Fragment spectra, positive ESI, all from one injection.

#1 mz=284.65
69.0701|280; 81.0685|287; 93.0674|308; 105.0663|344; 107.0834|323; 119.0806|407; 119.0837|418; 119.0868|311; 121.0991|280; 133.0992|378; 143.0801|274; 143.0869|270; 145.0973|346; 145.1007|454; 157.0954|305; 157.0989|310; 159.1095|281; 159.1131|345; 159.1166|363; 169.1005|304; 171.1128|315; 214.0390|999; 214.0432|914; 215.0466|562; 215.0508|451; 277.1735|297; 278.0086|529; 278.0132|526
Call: Low-mass fragments fit 69.0701 C5H9+. No confident formula. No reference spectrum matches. It comes off at 1589 s.

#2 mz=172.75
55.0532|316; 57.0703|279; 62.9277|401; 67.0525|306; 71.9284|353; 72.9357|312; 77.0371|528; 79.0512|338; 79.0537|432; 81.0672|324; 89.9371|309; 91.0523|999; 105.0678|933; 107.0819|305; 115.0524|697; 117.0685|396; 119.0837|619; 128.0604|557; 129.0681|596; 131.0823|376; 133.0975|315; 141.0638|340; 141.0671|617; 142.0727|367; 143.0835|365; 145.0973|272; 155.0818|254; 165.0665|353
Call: No confident formula. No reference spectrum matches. It comes off at 1588 s.

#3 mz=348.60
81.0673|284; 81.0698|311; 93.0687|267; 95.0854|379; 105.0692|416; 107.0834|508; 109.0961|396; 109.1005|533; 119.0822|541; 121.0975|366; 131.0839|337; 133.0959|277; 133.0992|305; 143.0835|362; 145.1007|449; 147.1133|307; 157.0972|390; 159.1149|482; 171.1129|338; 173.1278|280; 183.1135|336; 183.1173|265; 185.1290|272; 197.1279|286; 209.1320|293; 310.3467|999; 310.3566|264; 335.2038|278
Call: Low-mass fragments fit 147.1133 C6H15N2O2+, 121.0975 C4H13N2O2+, 95.0854 C7H11+, 81.0698 C6H9+. No confident formula. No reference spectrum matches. It comes off at 1586 s.

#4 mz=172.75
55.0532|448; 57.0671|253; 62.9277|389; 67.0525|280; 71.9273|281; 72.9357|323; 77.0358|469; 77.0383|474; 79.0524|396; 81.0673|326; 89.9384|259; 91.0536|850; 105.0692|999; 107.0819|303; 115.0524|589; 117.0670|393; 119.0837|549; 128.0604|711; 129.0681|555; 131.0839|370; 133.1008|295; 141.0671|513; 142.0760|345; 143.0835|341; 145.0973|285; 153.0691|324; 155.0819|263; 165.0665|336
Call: No confident formula. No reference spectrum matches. It comes off at 1589 s.

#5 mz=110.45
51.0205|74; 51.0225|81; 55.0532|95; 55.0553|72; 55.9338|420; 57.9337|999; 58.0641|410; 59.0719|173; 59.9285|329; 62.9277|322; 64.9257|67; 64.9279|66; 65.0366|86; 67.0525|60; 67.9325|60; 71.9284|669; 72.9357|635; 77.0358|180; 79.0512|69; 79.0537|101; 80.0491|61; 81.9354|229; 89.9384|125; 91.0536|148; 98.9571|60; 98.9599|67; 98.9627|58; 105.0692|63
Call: No confident formula. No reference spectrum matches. It comes off at 1589 s.

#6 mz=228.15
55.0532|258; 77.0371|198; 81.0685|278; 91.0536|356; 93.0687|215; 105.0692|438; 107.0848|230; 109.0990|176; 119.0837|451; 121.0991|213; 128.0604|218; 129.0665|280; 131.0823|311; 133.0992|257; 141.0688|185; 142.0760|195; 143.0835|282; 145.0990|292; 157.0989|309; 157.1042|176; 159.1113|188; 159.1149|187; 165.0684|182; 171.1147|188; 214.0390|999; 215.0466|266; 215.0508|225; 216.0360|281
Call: No confident formula. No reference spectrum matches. It comes off at 1589 s.

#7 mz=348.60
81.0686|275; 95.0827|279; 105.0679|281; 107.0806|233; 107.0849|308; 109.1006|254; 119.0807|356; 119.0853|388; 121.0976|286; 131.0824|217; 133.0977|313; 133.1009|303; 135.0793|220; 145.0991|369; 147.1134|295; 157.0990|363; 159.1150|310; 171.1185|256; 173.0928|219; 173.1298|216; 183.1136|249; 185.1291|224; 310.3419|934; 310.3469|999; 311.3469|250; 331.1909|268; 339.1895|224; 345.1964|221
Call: Low-mass fragments fit 147.1134 C6H15N2O2+, 121.0976 C4H13N2O2+, 119.0853 C9H11+. No confident formula. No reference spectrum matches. It comes off at 1587 s.

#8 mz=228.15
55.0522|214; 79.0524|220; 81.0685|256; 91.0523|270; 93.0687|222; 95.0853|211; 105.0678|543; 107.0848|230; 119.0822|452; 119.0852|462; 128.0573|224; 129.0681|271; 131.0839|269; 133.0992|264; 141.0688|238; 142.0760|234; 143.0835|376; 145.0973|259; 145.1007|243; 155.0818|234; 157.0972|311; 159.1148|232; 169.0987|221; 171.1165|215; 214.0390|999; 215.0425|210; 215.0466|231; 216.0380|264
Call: Low-mass fragments fit 171.1165 C13H15+, 119.0852 C9H11+, 95.0853 C7H11+. No confident formula. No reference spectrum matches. It comes off at 1588 s.

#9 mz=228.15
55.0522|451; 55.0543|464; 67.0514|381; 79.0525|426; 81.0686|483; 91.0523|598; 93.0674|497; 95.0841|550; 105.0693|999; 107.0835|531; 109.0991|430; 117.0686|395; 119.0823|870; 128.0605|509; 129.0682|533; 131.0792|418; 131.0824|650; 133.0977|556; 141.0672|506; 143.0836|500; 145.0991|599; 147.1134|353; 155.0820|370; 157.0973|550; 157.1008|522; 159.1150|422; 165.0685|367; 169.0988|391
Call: Low-mass fragments fit 55.0543 C4H7+. No confident formula. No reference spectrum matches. It comes off at 1586 s.

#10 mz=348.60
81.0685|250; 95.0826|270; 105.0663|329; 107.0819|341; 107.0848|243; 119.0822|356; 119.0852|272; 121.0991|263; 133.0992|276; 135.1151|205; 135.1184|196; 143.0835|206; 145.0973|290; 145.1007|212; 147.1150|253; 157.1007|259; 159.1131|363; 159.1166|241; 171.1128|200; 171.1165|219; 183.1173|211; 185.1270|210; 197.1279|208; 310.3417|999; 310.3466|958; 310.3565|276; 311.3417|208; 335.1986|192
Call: Low-mass fragments fit 119.0852 C9H11+, 107.0819 C3H11N2O2+, 105.0663 C3H9N2O2+. No confident formula. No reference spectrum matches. It comes off at 1588 s.

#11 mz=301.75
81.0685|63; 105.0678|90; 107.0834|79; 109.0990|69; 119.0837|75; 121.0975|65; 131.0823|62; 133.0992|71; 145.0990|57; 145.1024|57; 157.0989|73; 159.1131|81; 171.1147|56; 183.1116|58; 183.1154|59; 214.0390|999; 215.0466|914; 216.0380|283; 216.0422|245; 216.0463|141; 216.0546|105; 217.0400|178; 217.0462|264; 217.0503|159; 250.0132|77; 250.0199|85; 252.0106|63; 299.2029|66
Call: No confident formula. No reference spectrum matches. It comes off at 1589 s.

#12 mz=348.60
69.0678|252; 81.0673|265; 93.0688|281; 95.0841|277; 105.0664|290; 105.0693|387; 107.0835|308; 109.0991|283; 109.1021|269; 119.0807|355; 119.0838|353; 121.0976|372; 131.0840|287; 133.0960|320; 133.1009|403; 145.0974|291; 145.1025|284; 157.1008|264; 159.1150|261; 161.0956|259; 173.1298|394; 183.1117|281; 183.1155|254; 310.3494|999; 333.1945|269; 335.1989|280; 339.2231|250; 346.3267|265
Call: Low-mass fragments fit 121.0976 C4H13N2O2+. No confident formula. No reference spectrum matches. It comes off at 1587 s.

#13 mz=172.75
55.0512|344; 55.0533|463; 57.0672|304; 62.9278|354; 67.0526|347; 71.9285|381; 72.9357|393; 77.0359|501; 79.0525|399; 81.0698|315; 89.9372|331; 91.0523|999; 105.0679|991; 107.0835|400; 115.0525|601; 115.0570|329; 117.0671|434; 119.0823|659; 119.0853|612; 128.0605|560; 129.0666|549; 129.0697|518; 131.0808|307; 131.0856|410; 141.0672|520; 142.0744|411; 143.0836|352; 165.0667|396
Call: No confident formula. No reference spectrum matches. It comes off at 1587 s.

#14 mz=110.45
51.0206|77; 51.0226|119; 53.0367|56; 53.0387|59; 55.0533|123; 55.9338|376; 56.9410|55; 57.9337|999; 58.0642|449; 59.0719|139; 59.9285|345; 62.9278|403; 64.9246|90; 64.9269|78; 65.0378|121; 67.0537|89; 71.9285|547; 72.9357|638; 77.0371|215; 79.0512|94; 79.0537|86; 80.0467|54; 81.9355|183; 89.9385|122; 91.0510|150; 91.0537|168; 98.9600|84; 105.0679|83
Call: No confident formula. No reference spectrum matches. It comes off at 1586 s.

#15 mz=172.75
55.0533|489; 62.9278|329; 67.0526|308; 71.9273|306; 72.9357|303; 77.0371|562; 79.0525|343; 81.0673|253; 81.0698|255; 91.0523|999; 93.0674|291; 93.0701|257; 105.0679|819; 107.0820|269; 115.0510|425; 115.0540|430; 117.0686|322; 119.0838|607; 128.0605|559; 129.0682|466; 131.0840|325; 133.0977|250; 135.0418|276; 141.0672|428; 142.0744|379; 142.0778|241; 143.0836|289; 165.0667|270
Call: No confident formula. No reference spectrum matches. It comes off at 1586 s.

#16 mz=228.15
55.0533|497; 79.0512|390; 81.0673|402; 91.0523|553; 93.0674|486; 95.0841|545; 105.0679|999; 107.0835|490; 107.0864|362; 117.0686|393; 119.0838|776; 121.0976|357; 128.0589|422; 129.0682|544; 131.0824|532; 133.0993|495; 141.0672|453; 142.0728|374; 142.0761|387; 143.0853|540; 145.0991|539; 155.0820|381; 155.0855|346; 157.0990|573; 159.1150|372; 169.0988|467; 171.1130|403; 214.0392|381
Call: Low-mass fragments fit 155.0855 C12H11+, 121.0976 C4H13N2O2+. No confident formula. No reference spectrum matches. It comes off at 1587 s.

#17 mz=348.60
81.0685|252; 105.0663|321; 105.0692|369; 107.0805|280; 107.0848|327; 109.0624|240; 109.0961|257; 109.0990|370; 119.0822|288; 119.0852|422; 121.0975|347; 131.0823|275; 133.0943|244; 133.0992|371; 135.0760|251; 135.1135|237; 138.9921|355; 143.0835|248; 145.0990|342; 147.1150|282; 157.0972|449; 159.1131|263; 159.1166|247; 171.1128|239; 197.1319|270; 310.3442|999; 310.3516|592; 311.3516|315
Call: Low-mass fragments fit 121.0975 C4H13N2O2+, 119.0852 C9H11+, 105.0663 C3H9N2O2+. No confident formula. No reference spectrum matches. It comes off at 1589 s.

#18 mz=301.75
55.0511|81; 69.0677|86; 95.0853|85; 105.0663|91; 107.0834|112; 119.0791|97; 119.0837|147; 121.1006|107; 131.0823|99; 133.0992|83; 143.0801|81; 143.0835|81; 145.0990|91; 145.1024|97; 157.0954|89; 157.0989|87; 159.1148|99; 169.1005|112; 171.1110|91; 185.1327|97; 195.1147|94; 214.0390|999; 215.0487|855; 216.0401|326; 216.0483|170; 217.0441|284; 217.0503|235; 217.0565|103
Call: Low-mass fragments fit 95.0853 C7H11+. No confident formula. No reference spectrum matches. It comes off at 1589 s.

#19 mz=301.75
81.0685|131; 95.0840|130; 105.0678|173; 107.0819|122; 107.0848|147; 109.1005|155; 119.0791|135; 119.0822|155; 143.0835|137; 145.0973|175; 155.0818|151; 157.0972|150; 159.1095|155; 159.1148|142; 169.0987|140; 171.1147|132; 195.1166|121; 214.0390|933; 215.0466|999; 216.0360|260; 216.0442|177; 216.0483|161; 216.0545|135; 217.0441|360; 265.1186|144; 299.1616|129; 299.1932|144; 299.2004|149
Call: No confident formula. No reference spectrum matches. It comes off at 1588 s.

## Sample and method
Source given for the study: Water
Study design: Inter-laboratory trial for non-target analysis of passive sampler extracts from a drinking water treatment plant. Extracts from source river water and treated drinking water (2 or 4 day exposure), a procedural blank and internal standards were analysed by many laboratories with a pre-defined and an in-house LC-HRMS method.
Method: in-house method, reversed-phase LC-HRMS
Material: river water passive sampler extract
Tags: Network
